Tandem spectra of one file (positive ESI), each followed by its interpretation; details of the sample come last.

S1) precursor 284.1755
(55.055 0.290) "C4H7+"
(83.086 0.439) "C6H11+"
(84.089 0.026)
(133.064 1.000) "C7H7N3+•"
(134.067 0.070)
(146.071 0.051) "C8H8N3+"
(174.103 0.571) "C10H12N3+"
(175.106 0.057)
Call: [M+H]+ of C17H21N3O; best candidate, uncertain: N-(1-prop-2-enylbenzimidazol-2-yl)cyclohexanecarboxamide, C=CCn1c(NC(=O)C2CCCCC2)nc2ccccc21. Likely class: Benzimidazoles. (p = 0.56). Elutes at 281 s.
Possible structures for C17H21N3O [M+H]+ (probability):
  N-(1-prop-2-enylbenzimidazol-2-yl)cyclohexanecarboxamide, C=CCn1c(NC(=O)C2CCCCC2)nc2ccccc21 (0.56)
  not listed (0.44)

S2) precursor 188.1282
(53.039 0.041) "C4H5+"
(55.018 0.122) "C3H3O+"
(55.055 0.925) "C4H7+"
(56.058 0.055)
(57.070 0.202) "C4H9+"
(58.065 0.067) "C3H8N+"
(66.034 0.380) "C4H4N+"
(67.054 0.207) "C5H7+"
(69.034 0.066) "C4H5O+"
(69.070 0.142) "C5H9+"
(70.065 0.101) "C4H8N+"
(72.081 0.176) "C4H10N+"
(79.054 0.480) "C6H7+"
(80.058 0.037)
(81.070 0.270) "C6H9+"
(82.065 0.074) "C5H8N+"
(83.049 0.075) "C5H7O+"
(83.086 0.639) "C6H11+"
(86.060 0.128) "C4H8NO+"
(91.054 0.065) "C7H7+ (loss of C2H11NO3)"
(93.070 0.116) "C7H9+ (loss of C2H9NO3)"
(95.086 0.036)
(96.081 0.047) "C6H10N+ (loss of C3H8O3)"
(97.101 0.354) "C7H13+ (loss of C2H5NO3)"
(98.060 0.174) "C5H8NO+ (loss of C4H10O2)"
(100.076 0.061) "C5H10NO+ (loss of C4H8O2)"
(100.112 0.104) "C6H14N+ (loss of C3H4O3)"
(106.905 0.057)
(107.061 1.000)
(107.086 0.299) "C8H11+ (loss of CH7NO3)"
(109.065 0.038)
(116.071 0.038)
(124.112 0.126) "C8H14N+ (loss of CH2O2 + H2O)"
(125.096 0.173) "C8H13O+ (loss of CH5NO2)"
(135.081 0.040) "C9H11O+ (loss of 2 H2O + NH3)"
(148.087 0.088)
Call: The ion is C9H18NO3+. (p = 0.99). Elutes at 279 s.

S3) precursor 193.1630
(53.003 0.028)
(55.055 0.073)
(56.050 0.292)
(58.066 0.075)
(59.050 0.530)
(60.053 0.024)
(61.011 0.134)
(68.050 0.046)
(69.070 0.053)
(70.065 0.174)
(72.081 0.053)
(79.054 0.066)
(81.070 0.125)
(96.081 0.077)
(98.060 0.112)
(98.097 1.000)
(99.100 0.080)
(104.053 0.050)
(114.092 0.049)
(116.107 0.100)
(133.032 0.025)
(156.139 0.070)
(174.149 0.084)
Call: [M+H]+ of C9H21NO3; best candidate, uncertain: Triisopropanolamine, CC(O)CN(CC(C)O)CC(C)O. The selected precursor is its M+1 isotope peak. (p = 0.70). Elutes at 280 s.

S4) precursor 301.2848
(53.003 0.028)
(55.055 0.127) "C4H7+"
(56.050 0.028)
(57.070 1.000) "C4H9+"
(58.065 0.229) "C3H8N+"
(58.074 0.052)
(67.054 0.159) "C5H7+"
(69.070 0.065) "C5H9+"
(70.065 0.057) "C4H8N+"
(71.086 0.511) "C5H11+"
(72.044 0.040) "C3H6NO+"
(72.081 0.040) "C4H10N+"
(72.089 0.029)
(79.054 0.029)
(81.070 0.205) "C6H9+"
(83.086 0.130) "C6H11+"
(84.081 0.055) "C5H10N+"
(85.065 0.028)
(85.101 0.336) "C6H13+"
(86.096 0.038)
(89.060 0.080)
(91.054 0.041) "C7H7+"
(93.070 0.034)
(95.086 0.397) "C7H11+"
(97.101 0.064) "C7H13+"
(102.092 0.092) "C5H12NO+"
(105.070 0.020)
(107.049 0.072) "C7H7O+"
(109.101 0.227) "C8H13+"
(120.081 0.040)
(123.117 0.047) "C9H15+"
(135.081 0.074) "C9H11O+"
(183.175 0.072) "C12H23O+"
(240.232 0.258) "C15H30NO+ (loss of C2H7NO)"
(241.236 0.039)
Call: C17H37N2O2+; most likely C17H36N2O2 as [M+H]+. No structure assigned. (p = 0.76). Elutes at 276 s.
Possible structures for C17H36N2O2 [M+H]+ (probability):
  lauramidopropyl dimethylamine oxide, CCCCCCCCCCCC(=O)NCCC[N+](C)(C)[O-] (0.48)
  1-(dodecanoylamino)-N,N-dimethylpropan-1-amine oxide, CCCCCCCCCCCC(=O)NC(CC)[N+](C)(C)[O-] (0.06)
  not listed (0.46)

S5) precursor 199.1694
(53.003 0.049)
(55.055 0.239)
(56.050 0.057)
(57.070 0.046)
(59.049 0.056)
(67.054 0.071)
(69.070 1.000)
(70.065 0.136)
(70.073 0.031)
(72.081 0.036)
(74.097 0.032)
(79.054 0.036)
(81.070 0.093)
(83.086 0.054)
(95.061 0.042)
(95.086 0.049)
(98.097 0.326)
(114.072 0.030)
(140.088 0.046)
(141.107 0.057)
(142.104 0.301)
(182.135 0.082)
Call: Low-mass fragments fit 83.086 C6H11+, 81.070 C6H9+, 69.070 C5H9+, 67.054 C5H7+, 59.049 C3H7O+, 55.055 C4H7+. Formula: undetermined. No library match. Elutes at 282 s.

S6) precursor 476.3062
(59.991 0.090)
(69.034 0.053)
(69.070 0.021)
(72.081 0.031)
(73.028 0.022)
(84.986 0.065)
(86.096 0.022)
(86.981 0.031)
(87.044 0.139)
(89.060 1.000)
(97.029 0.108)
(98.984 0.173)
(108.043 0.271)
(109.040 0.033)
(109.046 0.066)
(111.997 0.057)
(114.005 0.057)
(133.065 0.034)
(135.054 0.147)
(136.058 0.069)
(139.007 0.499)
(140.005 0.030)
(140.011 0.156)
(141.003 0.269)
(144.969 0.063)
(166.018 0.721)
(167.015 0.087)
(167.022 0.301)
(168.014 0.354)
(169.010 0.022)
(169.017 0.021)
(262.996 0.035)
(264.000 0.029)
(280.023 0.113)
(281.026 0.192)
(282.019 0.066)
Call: Best ion formula, uncertain: C20H46NO11+. Elutes at 268 s.

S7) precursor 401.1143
(55.018 0.093) "C3H3O+"
(57.070 0.168) "C4H9+"
(61.011 0.280) "C2H5S+"
(67.054 0.159) "C5H7+"
(69.034 0.050) "C4H5O+"
(69.070 0.056) "C5H9+"
(70.029 0.075) "C3H4NO+"
(70.065 0.161) "C4H8N+"
(72.045 1.000) "C3H6NO+"
(72.081 0.077) "C4H10N+"
(73.029 0.146) "C3H5O2+"
(78.037 0.064) "C2H8NS+"
(81.070 0.055) "C6H9+"
(85.065 0.242) "C5H9O+"
(86.097 0.081) "C5H12N+"
(88.022 0.523) "C3H6NS+"
(95.049 0.190) "C6H7O+"
(96.081 0.094) "C6H10N+"
(98.024 0.100) "C4H4NO2+"
(98.060 0.053) "C5H8NO+"
(98.984 0.156) "H4O4P+"
(99.055 0.416) "C4H7N2O+"
(103.021 0.360) "C4H7OS+"
(112.076 0.065) "C6H10NO+"
(113.060 0.302) "C6H9O2+"
(114.037 0.156) "C5H8NS+"
(124.076 0.156) "C7H10NO+"
(125.071 0.161) "C6H9N2O+"
(128.954 0.077)
(130.086 0.057) "C6H12NO2+"
(132.048 0.660) "C5H10NOS+"
(141.066 0.065) "C6H9N2O2+"
(142.087 0.417) "C7H12NO2+"
(159.059 0.155) "C6H11N2OS+"
(165.139 0.201) "C10H17N2+"
(193.134 0.156) "C11H17N2O+"
Call: Best ion formula, uncertain: C13H26N2O8PS+. (p = 0.56). Elutes at 280 s.
Possible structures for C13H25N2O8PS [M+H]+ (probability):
  S-acetylphosphopantotheine, CC(=O)SCCNC(=O)CCNC(=O)C(O)C(C)(C)COP(=O)(O)O (0.43)
  not listed (0.57)

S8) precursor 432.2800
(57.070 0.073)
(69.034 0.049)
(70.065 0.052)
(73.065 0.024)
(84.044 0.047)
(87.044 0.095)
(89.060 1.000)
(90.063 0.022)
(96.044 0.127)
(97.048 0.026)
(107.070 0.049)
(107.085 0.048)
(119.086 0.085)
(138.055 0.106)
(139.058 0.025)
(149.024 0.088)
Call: Low-mass fragments fit 138.055 C7H8NO2+, 119.086 C9H11+, 96.044 C5H6NO+, 89.060 C4H9O2+, 87.044 C4H7O2+, 70.065 C4H8N+, 57.070 C4H9+. Formula: undetermined. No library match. Elutes at 270 s.

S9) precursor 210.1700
(53.003 0.059) "C3HO+"
(57.034 0.024)
(58.065 0.580)
(59.049 1.000) "C3H7O+"
(60.053 0.023)
(69.070 0.020)
(70.065 0.460)
(72.045 0.050)
(72.081 0.748)
(86.096 0.121)
(88.076 0.194)
(90.091 0.383)
(98.060 0.083)
(98.984 0.032)
(105.034 0.042)
(114.091 0.038)
(123.011 0.633)
(138.128 0.041)
(141.022 0.082)
(154.074 0.051)
(166.054 0.029)
(168.069 0.171)
Call: Best ion formula, uncertain: C9H24NO4+. (p = 0.86). Elutes at 272 s.

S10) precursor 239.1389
(55.018 0.086) "C3H3O+"
(56.050 1.000) "C3H6N+"
(67.054 0.141) "C5H7+"
(70.065 0.101) "C4H8N+"
(79.054 0.127) "C6H7+"
(81.070 0.243) "C6H9+"
(82.065 0.239) "C5H8N+"
(88.039 0.082) "C3H6NO2+"
(91.054 0.138) "C7H7+"
(93.070 0.154) "C7H9+"
(94.065 0.116) "C6H8N+"
(95.086 0.242) "C7H11+"
(96.081 0.107) "C6H10N+"
(97.089 0.097)
(100.039 0.211) "C4H6NO2+"
(105.070 0.120) "C8H9+"
(107.073 0.110) "C7H9N+•"
(107.086 0.095) "C8H11+"
(108.081 0.096) "C7H10N+"
(109.101 0.159) "C8H13+"
(110.060 0.460) "C6H8NO+"
(119.086 0.105) "C9H11+"
(121.101 0.265) "C9H13+"
(123.117 0.090) "C9H15+"
(124.076 0.106) "C7H10NO+"
(128.071 0.256) "C6H10NO2+"
(133.089 0.104)
(136.112 0.144) "C9H14N+"
(137.096 0.143) "C9H13O+"
(148.112 0.431) "C10H14N+ (loss of C2H5NO3)"
(149.096 0.122) "C10H13O+ (loss of C2H6N2O2)"
(157.074 0.090)
(164.107 0.182) "C10H14NO+ (loss of C2H5NO2)"
(165.139 0.155) "C10H17N2+ (loss of C2H2O3)"
(166.123 0.135) "C10H16NO+ (loss of C2H3NO2)"
(212.128 0.093) "C11H18NO3+ (loss of HCN)"
Call: Best ion formula, uncertain: C12H19N2O3+. The call may need more than this one scan. (p = 0.70). Elutes at 277 s.
Possible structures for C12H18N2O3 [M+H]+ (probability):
  2-amino-6-(2-methyl-4-oxopyridin-1-yl)hexanoic acid, Cc1cc(=O)ccn1CCCCC(N)C(=O)O (0.10)
  not listed (0.90)

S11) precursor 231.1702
(55.055 0.227) "C4H7+"
(57.058 0.031)
(58.065 0.097) "C3H8N+"
(69.070 0.178) "C5H9+"
(72.081 1.000) "C4H10N+"
(73.084 0.040)
(86.096 0.570) "C5H12N+"
(87.100 0.030)
Call: C11H23N2O3+; most likely C11H22N2O3 as [M+H]+. No structure assigned. Likely class: Carboxylic acids and derivatives. (p = 0.97). Elutes at 273 s.
Possible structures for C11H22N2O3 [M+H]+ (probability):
  Valylleucine, CC(C)CC(NC(=O)C(N)C(C)C)C(=O)O (0.13)
  ValylIsoleucine, CCC(C)C(NC(=O)C(N)C(C)C)C(=O)O (0.09)
  not listed (0.78)

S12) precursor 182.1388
(53.039 0.070) "C4H5+"
(55.055 0.040) "C4H7+"
(59.050 1.000) "C3H7O+"
(60.053 0.040)
(67.054 0.081) "C5H7+"
(69.034 0.032)
(69.070 0.030)
(70.065 0.027)
(71.049 0.086) "C4H7O+"
(79.054 0.061) "C6H7+"
(81.070 0.065) "C6H9+"
(89.060 0.080) "C4H9O2+ (loss of C3H11NO2)"
(91.054 0.056)
(93.070 0.074) "C7H9+ (loss of H11NO4)"
(95.049 0.038)
(95.086 0.058)
(97.065 0.068) "C6H9O+ (loss of CH11NO3)"
(98.097 0.026)
(98.984 0.027)
(99.044 0.061) "C5H7O2+ (loss of C2H13NO2)"
(103.054 0.097)
(103.076 0.067) "C5H11O2+ (loss of C2H9NO2)"
(105.034 0.122)
(109.101 0.040)
(119.086 0.025)
(120.081 0.248)
(121.084 0.078)
(125.060 0.024)
Call: Best ion formula, uncertain: C7H20NO4+. (p = 0.66). Elutes at 276 s.
Possible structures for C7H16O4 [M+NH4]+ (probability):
  Triethylene glycol monomethyl ether, COCCOCCOCCO (0.30)
  not listed (0.70)

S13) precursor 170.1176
(53.039 0.032)
(55.018 0.057) "C3H3O+"
(55.055 0.501) "C4H7+"
(56.050 0.036)
(57.058 0.038)
(57.070 0.109) "C4H9+"
(58.066 0.045) "C3H8N+"
(67.054 0.255) "C5H7+"
(69.070 0.077) "C5H9+"
(70.065 0.049) "C4H8N+"
(72.045 0.158) "C3H6NO+ (loss of C6H10O)"
(79.054 0.240) "C6H7+ (loss of C3H9NO2)"
(81.070 0.178) "C6H9+ (loss of C3H7NO2)"
(82.065 0.037)
(83.049 0.035)
(83.086 0.222) "C6H11+ (loss of C3H5NO2)"
(84.081 0.080) "C5H10N+ (loss of C4H6O2)"
(86.060 0.047) "C4H8NO+ (loss of C5H8O)"
(89.071 0.031)
(91.054 0.070) "C7H7+ (loss of C2H9NO2)"
(93.058 0.035)
(93.070 0.079) "C7H9+ (loss of C2H7NO2)"
(96.081 0.049) "C6H10N+ (loss of C3H6O2)"
(97.065 0.035)
(97.101 0.064) "C7H13+ (loss of C2H3NO2)"
(100.112 0.035)
(107.086 0.102) "C8H11+ (loss of CH5NO2)"
(108.081 0.188) "C7H10N+ (loss of C2H6O2)"
(109.101 0.057) "C8H13+ (loss of CH3NO2)"
(110.060 0.043) "C6H8NO+ (loss of C3H8O)"
(114.092 0.066) "C6H12NO+ (loss of C3H4O)"
(124.076 0.033)
(125.108 1.000)
(126.091 0.033)
(126.111 0.034)
(154.087 0.063) "C8H12NO2+ (loss of CH4)"
Call: Best ion formula, uncertain: C9H16NO2+. (p = 0.63). Elutes at 279 s.

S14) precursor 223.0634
(55.018 0.267) "C3H3O+"
(55.055 0.082) "C4H7+"
(57.070 0.225) "C4H9+"
(58.995 0.049) "C2H3S+"
(59.049 0.038)
(62.990 0.025)
(73.029 1.000) "C3H5O2+"
(74.032 0.036)
(77.006 0.070) "C2H5OS+"
(89.060 0.180) "C4H9O2+"
(91.054 0.022)
(101.060 0.032)
(105.001 0.244) "C3H5O2S+"
(120.081 0.022)
(149.024 0.027)
Call: C8H15O5S+; most likely C8H14O5S as [M+H]+. No structure assigned. (p = 0.80). Elutes at 278 s.

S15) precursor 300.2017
(55.055 0.151) "C4H7+"
(56.050 0.139)
(57.070 0.492) "C4H9+"
(58.065 0.120)
(58.995 0.048)
(67.054 0.168) "C5H7+"
(69.034 0.133) "C4H5O+"
(69.070 0.138) "C5H9+"
(70.029 0.063)
(70.065 0.702)
(71.069 0.044)
(71.086 0.225) "C5H11+"
(72.081 0.068)
(79.054 0.143) "C6H7+"
(81.070 0.066) "C6H9+"
(83.086 0.053) "C6H11+"
(84.045 0.130)
(84.081 0.049)
(85.101 0.070) "C6H13+"
(86.060 0.049)
(89.060 1.000) "C4H9O2+"
(90.063 0.055)
(91.054 0.043) "C7H7+"
(95.049 0.048) "C6H7O+"
(95.086 0.162) "C7H11+"
(105.070 0.045) "C8H9+"
(107.049 0.073) "C7H7O+"
(107.086 0.078) "C8H11+"
(114.961 0.125)
(124.076 0.040)
(126.996 0.521)
(130.065 0.039)
(135.081 0.129) "C9H11O+"
(172.994 0.270)
(174.991 0.120)
(240.232 0.128)
Call: Best ion formula, uncertain: C12H30NO7+. The call may need more than this one scan. (p = 0.66). Elutes at 279 s.

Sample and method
Species: Escherichia coli
Instrument: Exactive (Thermo Scientific)
Study: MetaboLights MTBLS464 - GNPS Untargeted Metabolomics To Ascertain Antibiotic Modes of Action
Keywords: Escherichia coli
MassIVE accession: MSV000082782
